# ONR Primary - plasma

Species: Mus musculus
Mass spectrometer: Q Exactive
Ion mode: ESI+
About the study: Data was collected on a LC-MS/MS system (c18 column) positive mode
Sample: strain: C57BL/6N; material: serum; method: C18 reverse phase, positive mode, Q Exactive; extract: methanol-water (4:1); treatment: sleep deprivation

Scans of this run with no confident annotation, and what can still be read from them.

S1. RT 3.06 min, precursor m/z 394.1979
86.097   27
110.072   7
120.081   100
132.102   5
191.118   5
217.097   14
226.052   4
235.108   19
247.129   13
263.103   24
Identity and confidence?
Ion C19H28N3O6+, likely [M+H]+ of C19H27N3O6; structure open. Estimated probability 0.97.
Chance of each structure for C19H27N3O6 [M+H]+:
Phe-Asp-Ile, CCC(C)C(NC(=O)C(CC(=O)O)NC(=O)C(N)Cc1ccccc1)C(=O)O 0.19
Phe-Asp-Leu, CC(C)CC(NC(=O)C(CC(=O)O)NC(=O)C(N)Cc1ccccc1)C(=O)O 0.13
none of these 0.68

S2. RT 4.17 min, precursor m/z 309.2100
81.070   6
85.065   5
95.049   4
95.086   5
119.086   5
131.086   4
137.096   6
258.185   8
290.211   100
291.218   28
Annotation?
Fragments with one fitting formula: 85.065 C5H9O+, 81.070 C6H9+.

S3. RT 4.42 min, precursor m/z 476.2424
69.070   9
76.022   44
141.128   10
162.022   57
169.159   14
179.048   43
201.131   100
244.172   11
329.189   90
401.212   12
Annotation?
Precursor loses C2H5NO2 to 401.212. Fragments with one fitting formula: 169.159 C11H21O+, 141.128 C9H17O+, 69.070 C5H9+. Ranked ion formulas (unconfirmed): C21H38N3O7S+, score 0.09.

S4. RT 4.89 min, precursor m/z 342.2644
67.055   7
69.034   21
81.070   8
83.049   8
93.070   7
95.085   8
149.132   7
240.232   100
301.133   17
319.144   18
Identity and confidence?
Tentative composition C19H36NO4+. Estimated probability 0.76.

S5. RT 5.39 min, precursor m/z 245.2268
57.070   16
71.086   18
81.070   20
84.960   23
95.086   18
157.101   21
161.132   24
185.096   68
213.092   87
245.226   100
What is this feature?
Tentative composition C18H29+. This ion alone may not settle the call.

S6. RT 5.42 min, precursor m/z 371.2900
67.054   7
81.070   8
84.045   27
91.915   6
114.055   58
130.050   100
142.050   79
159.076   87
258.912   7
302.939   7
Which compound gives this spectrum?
Tentative composition C20H39N2O4+. Estimated probability 0.57.

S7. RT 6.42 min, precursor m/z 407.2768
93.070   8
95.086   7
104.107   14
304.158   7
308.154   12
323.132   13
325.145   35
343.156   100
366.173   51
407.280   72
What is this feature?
Fragments with one fitting formula: 104.107 C5H14NO+, 95.086 C7H11+, 93.070 C7H9+.

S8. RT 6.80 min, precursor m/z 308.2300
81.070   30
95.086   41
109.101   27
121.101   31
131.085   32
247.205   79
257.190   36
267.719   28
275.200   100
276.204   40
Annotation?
Fragments with one fitting formula: 109.101 C8H13+, 95.086 C7H11+, 81.070 C6H9+.

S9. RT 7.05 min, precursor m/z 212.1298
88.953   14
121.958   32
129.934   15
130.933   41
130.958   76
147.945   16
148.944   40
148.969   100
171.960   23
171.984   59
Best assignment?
No annotation.

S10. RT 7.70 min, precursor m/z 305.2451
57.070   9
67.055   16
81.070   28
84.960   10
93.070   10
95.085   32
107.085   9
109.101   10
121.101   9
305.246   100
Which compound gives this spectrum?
Ion C18H34NaO2+, likely [M+Na]+ of C18H34O2; structure open. This ion alone may not settle the call. Estimated probability 0.75.

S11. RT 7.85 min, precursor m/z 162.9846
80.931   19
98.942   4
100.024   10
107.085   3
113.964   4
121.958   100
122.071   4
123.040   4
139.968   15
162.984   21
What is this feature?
Reads as inorganic or metal-containing ion. Estimated probability 0.80.

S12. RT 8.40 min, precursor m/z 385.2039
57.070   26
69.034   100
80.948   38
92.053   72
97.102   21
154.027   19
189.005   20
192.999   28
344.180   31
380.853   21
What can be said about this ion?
Fragments with one fitting formula: 97.102 C7H13+, 69.034 C4H5O+, 57.070 C4H9+.

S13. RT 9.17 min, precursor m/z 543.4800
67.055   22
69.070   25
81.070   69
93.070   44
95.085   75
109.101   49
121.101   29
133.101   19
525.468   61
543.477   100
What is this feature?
Precursor loses H2O to 525.468. The ion is C36H63O3+. Estimated probability 0.97.
Chance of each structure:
CCCCCC=CCC=CCCCCCCCC(=O)OC(=O)CCCCCCCC=CCC=CCCCCC as [M+H]+ 0.06
CCCCCCC1C=CC(CCCCCCCC(=O)O)C(C=CCCCCCCCC(=O)O)C1CCCCCC as [M+H-H2O]+ 0.04
none of these 0.90

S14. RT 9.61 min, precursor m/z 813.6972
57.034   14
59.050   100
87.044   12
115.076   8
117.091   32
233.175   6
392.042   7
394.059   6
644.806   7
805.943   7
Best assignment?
Tentative composition C52H93O6+. Estimated probability 0.66.

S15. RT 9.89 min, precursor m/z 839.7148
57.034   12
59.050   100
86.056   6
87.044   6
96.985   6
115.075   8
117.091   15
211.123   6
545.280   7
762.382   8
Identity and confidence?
Fragments with one fitting formula: 117.091 C6H13O2+, 59.050 C3H7O+, 57.034 C3H5O+.

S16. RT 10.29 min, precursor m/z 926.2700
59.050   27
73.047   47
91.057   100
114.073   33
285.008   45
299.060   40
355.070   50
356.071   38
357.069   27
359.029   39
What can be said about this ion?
Reads as siloxane background ion. Estimated probability 0.95.

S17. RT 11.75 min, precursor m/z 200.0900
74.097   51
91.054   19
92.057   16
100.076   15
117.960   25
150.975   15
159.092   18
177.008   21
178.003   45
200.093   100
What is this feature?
Fragments with one fitting formula: 100.076 C5H10NO+, 91.054 C7H7+, 74.097 C4H12N+. Possible markers: 91.054 (benzyl or tropylium).

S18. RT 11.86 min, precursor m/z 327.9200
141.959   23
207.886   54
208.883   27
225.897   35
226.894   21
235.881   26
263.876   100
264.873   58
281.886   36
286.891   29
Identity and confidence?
Reads as inorganic or metal-containing ion. Estimated probability 0.80.

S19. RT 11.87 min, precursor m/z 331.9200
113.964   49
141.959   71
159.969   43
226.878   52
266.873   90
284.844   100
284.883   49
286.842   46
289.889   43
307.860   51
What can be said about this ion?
Reads as inorganic or metal-containing ion. Estimated probability 0.65.
